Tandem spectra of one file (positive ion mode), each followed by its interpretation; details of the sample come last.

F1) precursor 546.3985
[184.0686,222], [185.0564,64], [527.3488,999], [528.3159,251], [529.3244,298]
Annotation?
Composition C29H56NO8+; not identified further. This scan alone may not settle the call. Much of the strong signal is not assigned to this ion. It comes off at 398 s.

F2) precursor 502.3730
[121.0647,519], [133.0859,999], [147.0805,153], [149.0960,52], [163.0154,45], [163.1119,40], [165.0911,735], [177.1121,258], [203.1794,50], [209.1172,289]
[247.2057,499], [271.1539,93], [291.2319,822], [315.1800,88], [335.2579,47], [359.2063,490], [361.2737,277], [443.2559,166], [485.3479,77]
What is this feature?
Tentatively CCCCCCCCCc1ccc(OCCOCCOCCOCCOCCOCCO)cc1 or a related isomer (C27H48O7, [M+NH4]+). Class: Benzene and substituted derivatives. Estimated probability 0.51. It comes off at 398 s.
Structure candidates for C27H48O7 [M+NH4]+, most likely first: 0.37 CCCCCCCCCc1ccc(OCCOCCOCCOCCOCCOCCO)cc1 | 0.29 CCCCCCC(C)(C)c1ccc(OCCOCCOCCOCCOCCOCCO)cc1 | 0.04 CCC(C)CCC(CC)c1ccc(OCCOCCOCCOCCOCCOCCO)cc1 | 0.30 none of these
Annotated peaks: 121.0647 C8H9O+ | 147.0805 C10H11O+ | 149.0960 C10H13O+ | 163.1119 C11H15O+ | 165.0911 C10H13O2+ | 203.1794 C15H23+ | 209.1172 C12H17O3+ | 247.2057 C17H27O+ | 271.1539 C14H23O5+ | 315.1800 C16H27O6+ | 359.2063 C18H31O7+ | 485.3479 C27H49O7+ (NH3 lost)

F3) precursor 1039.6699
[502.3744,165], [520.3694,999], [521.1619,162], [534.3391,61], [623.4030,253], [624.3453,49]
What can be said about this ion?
Ion formula probably C52H101N2O14P2+. This scan alone may not settle the call. Much of the strong signal is not assigned to this ion. It comes off at 404 s.

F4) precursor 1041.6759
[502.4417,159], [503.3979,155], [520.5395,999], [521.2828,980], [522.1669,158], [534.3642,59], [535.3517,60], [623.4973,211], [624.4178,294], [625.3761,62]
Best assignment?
Ion formula probably C52H101N2O14P2+. What was isolated is the M+2 isotope of that ion. It comes off at 406 s.

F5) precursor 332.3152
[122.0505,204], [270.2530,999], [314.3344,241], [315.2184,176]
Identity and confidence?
Composition C19H42NO3+; not identified further. This scan alone may not settle the call. It comes off at 407 s.

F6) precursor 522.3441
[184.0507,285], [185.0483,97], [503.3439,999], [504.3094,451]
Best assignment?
Ion formula probably C26H51NO7P+. What was isolated is the M+2 isotope of that ion. It comes off at 411 s.

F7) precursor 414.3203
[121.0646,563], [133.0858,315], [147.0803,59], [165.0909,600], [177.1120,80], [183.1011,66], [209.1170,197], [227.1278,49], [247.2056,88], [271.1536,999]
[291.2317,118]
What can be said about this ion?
Ion C23H44NO5+, likely [M+NH4]+ of C23H40O5; structure open. Estimated probability 0.97. It comes off at 414 s.
Structure candidates for C23H40O5 [M+NH4]+, most likely first: 0.30 CCCCCCC(C)(C)c1ccc(OCCOCCOCCOCCO)cc1 | 0.70 none of these
Annotated peaks: 121.0646 C8H9O+ | 147.0803 C10H11O+ | 165.0909 C10H13O2+ | 183.1011 C10H15O3+ | 209.1170 C12H17O3+ | 227.1278 C12H19O4+ | 271.1536 C14H23O5+

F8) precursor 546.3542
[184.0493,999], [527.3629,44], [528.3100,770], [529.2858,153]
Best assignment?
Ion formula probably C28H53NO7P+. Class: Glycerophospholipids. This scan alone may not settle the call. Estimated probability 0.71. It comes off at 417 s.

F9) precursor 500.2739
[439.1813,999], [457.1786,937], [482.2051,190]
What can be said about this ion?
Composition C23H44NNaO7P+; not identified further. This scan alone may not settle the call. Much of the strong signal is not assigned to this ion. It comes off at 418 s.

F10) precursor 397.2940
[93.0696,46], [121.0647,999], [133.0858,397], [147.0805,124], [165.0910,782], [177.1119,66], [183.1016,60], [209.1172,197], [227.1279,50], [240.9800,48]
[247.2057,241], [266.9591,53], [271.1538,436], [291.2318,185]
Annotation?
Tentatively nonoxynol 4, CCCCCCCCCc1ccc(OCCOCCOCCOCCO)cc1 or a related isomer (C23H40O5, [M+H]+). Estimated probability 0.50. It comes off at 418 s.
Structure candidates for C23H40O5 [M+H]+, most likely first: 0.08 nonoxynol 4, CCCCCCCCCc1ccc(OCCOCCOCCOCCO)cc1 | 0.06 CCCCCCC(C)(C)c1ccc(OCCOCCOCCOCCO)cc1 | 0.86 none of these
Annotated peaks: 93.0696 C7H9+ | 121.0647 C8H9O+ | 147.0805 C10H11O+ | 165.0910 C10H13O2+ | 183.1016 C10H15O3+ | 209.1172 C12H17O3+ | 227.1279 C12H19O4+ | 247.2057 C17H27O+ | 271.1538 C14H23O5+ | 291.2318 C19H31O2+

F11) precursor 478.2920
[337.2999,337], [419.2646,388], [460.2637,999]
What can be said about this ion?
Ion formula probably C23H45NO7P+. Much of the strong signal is not assigned to this ion. It comes off at 425 s.

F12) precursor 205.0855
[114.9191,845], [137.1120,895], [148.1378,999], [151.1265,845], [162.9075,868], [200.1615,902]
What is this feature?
Ion formula probably C12H13O3+. It comes off at 431 s.

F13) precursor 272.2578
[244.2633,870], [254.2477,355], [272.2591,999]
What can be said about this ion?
Ion C16H34NO2+, likely [M+H]+ of C16H33NO2; structure open. Estimated probability 0.84. It comes off at 431 s.
Annotated peaks: 244.2633 C15H34NO+ (CO lost) | 254.2477 C16H32NO+ (H2O lost) | 272.2591 C16H34NO2+ (precursor)

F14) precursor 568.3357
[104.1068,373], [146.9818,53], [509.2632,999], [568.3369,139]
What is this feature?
Ion C28H52NNaO7P+, likely [M+Na]+ of C28H52NO7P; structure open. Estimated probability 0.92. It comes off at 434 s.
Annotated peaks: 104.1068 C5H14NO+ | 146.9818 C2H5NaO4P+ | 509.2632 C25H43NaO7P+ (C3H9N lost) | 568.3369 C28H52NNaO7P+ (precursor)

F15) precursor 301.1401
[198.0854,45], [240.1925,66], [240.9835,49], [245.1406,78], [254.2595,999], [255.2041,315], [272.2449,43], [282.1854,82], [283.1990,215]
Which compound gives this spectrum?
Composition C16H22NaO4+; not identified further. This scan alone may not settle the call. It comes off at 436 s.

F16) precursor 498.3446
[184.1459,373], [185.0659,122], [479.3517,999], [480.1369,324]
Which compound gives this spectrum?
Composition C24H51NO7P+; not identified further. What was isolated is the M+2 isotope of that ion. It comes off at 442 s.

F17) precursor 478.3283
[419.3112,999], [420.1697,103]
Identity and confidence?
Composition C24H49NO6P+; not identified further. This scan alone may not settle the call. It comes off at 444 s.

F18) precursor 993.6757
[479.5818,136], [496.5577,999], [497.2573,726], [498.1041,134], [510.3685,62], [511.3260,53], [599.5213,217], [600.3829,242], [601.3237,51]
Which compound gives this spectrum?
Composition C48H101N2O14P2+; not identified further. What was isolated is the M+2 isotope of that ion. It comes off at 446 s.

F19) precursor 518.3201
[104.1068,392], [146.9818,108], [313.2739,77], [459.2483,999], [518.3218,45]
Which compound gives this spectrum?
Probably LPC 16:0, C24H50NO7P, as [M+Na]+. Estimated probability 0.73. It comes off at 446 s.
Annotated peaks: 104.1068 C5H14NO+ | 146.9818 C2H5NaO4P+ | 313.2739 C19H37O3+ | 459.2483 C21H41NaO7P+ (C3H9N lost) | 518.3218 C24H50NNaO7P+ (precursor)

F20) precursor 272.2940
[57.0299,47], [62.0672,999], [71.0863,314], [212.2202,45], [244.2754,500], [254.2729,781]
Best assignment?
Ion formula probably C17H38NO+. This scan alone may not settle the call. It comes off at 450 s.

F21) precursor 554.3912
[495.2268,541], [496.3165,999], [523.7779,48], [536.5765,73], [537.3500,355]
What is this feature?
Ion formula probably C26H57N3O7P+. This scan alone may not settle the call. It comes off at 456 s.

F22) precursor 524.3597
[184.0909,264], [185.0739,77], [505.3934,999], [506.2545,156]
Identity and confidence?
Ion formula probably C26H53NO7P+. What was isolated is the M+2 isotope of that ion. It comes off at 458 s.

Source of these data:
Sample origin: Homo sapiens
Study design: Plasma lipidomics of two patient cohorts sampled before and one hour after an intervention: exercise treadmill testing or a planned myocardial infarction. Each patient serves as their own control.
This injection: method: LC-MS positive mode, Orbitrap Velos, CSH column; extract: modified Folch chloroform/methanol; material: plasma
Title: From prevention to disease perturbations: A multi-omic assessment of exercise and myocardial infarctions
